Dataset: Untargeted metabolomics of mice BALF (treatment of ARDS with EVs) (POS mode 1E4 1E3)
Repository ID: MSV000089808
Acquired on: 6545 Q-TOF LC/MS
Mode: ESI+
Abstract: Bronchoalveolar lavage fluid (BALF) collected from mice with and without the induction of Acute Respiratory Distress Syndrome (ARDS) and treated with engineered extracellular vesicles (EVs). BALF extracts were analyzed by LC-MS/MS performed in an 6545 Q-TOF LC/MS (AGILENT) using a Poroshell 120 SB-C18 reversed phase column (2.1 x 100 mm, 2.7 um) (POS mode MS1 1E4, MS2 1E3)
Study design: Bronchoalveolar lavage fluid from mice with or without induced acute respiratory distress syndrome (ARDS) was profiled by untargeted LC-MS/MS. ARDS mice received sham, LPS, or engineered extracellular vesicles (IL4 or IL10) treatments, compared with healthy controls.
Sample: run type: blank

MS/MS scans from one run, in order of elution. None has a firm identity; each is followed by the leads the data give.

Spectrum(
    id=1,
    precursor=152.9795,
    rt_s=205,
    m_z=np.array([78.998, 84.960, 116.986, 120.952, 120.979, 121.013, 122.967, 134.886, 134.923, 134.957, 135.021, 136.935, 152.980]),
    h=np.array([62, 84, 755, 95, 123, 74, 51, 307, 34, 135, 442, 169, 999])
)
Ion formula probably C4H2NaO5+. This ion alone may not settle the call. Some main peaks are unassigned, so the spectrum may be mixed.

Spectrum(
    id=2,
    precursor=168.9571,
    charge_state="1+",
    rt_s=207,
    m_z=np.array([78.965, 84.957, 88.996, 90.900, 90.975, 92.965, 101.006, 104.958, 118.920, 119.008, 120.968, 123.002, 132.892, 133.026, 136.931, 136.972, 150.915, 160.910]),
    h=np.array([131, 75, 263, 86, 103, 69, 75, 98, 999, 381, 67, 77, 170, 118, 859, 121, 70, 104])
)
Reads as inorganic or metal-containing ion. (p = 0.80)

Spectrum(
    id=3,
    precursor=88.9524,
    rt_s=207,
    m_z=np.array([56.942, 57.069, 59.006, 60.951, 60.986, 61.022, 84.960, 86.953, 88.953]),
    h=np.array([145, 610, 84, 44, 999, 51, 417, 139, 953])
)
Reads as inorganic or metal-containing ion. (p = 0.80)

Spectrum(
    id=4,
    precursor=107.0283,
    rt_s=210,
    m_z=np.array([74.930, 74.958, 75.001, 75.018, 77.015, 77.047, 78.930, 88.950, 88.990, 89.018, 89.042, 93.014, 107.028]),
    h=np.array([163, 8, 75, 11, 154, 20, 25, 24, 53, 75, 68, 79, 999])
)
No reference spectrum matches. Formula: undetermined. Precursor loses H2O to 89.018, CH4O to 75.001.

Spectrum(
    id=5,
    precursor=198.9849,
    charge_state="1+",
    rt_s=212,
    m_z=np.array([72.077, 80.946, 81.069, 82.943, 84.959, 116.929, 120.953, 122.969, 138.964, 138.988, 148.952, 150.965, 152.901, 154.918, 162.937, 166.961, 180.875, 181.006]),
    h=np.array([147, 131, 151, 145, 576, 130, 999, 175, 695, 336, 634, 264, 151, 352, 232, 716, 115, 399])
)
Reads as inorganic or metal-containing ion. A better scan would help confirm this. (p = 0.78)

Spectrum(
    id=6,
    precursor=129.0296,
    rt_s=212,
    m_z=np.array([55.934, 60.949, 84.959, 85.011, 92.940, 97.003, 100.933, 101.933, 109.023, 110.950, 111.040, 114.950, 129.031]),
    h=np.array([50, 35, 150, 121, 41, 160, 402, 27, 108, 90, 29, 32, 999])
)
Reads as inorganic or metal-containing ion. (p = 0.80)

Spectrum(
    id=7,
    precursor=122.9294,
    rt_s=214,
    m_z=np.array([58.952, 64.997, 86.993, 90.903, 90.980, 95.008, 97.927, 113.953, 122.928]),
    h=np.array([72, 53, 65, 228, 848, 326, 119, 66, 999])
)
Reads as inorganic or metal-containing ion. (p = 0.80)

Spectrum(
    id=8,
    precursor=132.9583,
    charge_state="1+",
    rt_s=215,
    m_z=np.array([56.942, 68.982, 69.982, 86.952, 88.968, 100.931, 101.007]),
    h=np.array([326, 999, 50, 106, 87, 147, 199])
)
Reads as inorganic or metal-containing ion. (p = 0.80)

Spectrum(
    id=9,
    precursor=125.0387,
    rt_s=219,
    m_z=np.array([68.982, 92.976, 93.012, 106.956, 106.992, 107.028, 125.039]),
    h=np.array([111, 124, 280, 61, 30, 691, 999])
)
Reads as aluminium adduct ion (AlC2H10O4+). (p = 0.79)

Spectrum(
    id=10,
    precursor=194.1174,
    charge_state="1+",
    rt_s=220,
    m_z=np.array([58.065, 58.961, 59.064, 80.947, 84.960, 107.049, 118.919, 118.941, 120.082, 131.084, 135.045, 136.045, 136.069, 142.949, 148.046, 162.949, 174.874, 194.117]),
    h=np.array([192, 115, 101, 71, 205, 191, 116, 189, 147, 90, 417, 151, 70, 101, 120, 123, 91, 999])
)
Likely formula C11H15NO2 ([M+H]+, ion C11H16NO2+).

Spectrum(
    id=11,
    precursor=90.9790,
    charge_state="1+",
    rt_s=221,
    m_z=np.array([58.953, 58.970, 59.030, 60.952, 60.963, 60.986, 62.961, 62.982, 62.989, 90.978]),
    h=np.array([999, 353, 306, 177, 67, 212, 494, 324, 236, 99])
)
Reads as inorganic or metal-containing ion. (p = 0.80)

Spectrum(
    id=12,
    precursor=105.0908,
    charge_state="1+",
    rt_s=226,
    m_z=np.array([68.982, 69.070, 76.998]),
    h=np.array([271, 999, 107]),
    ann=["", "C5H9+ loss of 2 H2O", ""]
)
Likely formula C5H12O2 ([M+H]+, ion C5H13O2+). (p = 0.85).
Candidates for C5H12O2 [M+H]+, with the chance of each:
  neopentyl glycol, CC(C)(CO)CO, p=0.14
  3-methylbutane-1,2-diol, CC(C)C(O)CO, p=0.12
  CC(O)CC(C)O, p=0.06
  1,5-Pentanediol, OCCCCCO, p=0.05
  2-methylbutane-1,3-diol, CC(O)C(C)CO, p=0.05
  other, p=0.58

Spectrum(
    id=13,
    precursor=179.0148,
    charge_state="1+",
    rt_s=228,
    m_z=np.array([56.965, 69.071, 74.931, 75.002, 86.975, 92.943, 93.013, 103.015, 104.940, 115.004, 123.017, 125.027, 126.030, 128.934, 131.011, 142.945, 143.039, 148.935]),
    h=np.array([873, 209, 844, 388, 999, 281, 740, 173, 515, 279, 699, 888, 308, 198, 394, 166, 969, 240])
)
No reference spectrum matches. Formula: undetermined. Precursor loses CH4S to 131.011, C3H2O3 to 93.013.

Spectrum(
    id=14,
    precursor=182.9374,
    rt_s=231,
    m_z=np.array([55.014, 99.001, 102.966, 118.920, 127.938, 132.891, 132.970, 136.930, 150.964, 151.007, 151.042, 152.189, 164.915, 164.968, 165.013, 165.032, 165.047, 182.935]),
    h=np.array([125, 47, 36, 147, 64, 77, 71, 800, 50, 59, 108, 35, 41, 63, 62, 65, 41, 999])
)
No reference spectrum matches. Formula: undetermined. Precursor loses CH2O2 to 136.930, CH2O2 + H2O to 118.920.

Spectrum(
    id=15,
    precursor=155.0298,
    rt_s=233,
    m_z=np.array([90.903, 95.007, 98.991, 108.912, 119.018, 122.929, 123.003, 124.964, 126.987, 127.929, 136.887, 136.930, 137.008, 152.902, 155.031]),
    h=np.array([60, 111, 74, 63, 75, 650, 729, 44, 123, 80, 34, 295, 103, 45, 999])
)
Reads as inorganic or metal-containing ion. A better scan would help confirm this. (p = 0.77)

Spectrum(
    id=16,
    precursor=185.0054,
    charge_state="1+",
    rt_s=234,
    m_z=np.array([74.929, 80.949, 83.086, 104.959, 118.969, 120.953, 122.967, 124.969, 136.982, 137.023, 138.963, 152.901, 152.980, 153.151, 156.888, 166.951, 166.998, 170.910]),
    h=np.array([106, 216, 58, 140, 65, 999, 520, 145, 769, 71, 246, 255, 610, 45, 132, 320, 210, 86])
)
Reads as inorganic or metal-containing ion. (p = 0.80)

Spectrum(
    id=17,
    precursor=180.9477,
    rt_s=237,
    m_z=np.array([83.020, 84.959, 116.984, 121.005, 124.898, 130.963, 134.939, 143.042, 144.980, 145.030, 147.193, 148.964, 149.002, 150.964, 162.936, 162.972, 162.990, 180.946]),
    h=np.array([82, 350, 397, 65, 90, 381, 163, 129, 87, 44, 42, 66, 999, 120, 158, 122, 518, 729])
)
Reads as inorganic or metal-containing ion. (p = 0.80)

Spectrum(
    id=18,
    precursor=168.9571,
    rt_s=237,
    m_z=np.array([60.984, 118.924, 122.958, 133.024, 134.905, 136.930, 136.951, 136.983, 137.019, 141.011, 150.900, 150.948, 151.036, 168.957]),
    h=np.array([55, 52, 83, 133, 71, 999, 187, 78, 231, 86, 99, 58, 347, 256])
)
Reads as inorganic or metal-containing ion. A better scan would help confirm this. (p = 0.78)

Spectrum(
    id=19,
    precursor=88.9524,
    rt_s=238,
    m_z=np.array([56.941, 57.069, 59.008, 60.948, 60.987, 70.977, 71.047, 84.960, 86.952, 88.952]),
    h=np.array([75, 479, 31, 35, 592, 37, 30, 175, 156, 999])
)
Reads as inorganic or metal-containing ion. (p = 0.80)

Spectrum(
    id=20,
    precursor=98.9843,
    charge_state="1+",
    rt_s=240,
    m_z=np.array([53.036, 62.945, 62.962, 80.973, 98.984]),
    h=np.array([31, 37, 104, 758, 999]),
    ann=["", "", "C2K+ loss of 2 H2O", "C2H2KO+ loss of H2O", "C2H4KO2+ precursor"]
)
Ion formula probably C2H4KO2+. (p = 0.65).
Candidates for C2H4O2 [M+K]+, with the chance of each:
  acetate, CC(=O)O, p=0.27
  other, p=0.73

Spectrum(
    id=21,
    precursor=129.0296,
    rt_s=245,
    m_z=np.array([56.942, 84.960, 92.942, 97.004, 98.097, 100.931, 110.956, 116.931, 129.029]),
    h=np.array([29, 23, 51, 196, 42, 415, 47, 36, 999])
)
Reads as inorganic or metal-containing ion. A better scan would help confirm this. (p = 0.63)

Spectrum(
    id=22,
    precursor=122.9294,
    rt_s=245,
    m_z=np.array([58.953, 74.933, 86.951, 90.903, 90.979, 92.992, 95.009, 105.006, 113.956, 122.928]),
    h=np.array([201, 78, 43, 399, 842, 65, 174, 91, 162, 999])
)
Reads as inorganic or metal-containing ion. (p = 0.80)

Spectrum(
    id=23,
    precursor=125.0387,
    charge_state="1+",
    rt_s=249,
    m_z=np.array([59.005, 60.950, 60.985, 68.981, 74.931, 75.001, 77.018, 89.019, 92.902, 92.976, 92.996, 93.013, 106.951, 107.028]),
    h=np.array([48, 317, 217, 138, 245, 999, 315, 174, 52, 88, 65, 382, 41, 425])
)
Reads as aluminium adduct ion (AlC2H10O4+). (p = 0.68)

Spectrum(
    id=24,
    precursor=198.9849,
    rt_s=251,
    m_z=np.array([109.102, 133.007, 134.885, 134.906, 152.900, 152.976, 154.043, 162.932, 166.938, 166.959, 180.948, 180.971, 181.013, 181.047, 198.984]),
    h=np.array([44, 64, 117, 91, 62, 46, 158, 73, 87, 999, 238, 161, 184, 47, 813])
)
Reads as inorganic or metal-containing ion. (p = 0.80)

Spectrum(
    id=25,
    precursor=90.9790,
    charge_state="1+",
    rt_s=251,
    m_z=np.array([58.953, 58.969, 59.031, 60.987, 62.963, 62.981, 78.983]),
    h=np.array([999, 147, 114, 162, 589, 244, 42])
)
Reads as inorganic or metal-containing ion. (p = 0.80)
